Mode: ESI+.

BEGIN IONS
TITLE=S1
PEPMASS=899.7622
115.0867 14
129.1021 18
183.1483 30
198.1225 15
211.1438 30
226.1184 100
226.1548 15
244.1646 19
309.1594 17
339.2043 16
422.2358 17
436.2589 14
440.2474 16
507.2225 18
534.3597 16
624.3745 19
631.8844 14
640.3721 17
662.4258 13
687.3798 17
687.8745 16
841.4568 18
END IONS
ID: Low-mass fragments fit 115.0867 C5H11N2O+. No confident formula. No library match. Observed at 300 s.

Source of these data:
Organism: Homo sapiens
Mass spectrometer: maXis
Method: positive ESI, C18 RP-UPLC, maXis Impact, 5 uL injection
Material: breast milk
Clinical group: healthy
Extract: methanol-water (4:1)
Keywords: breast milk, GNPS, SEED CMI
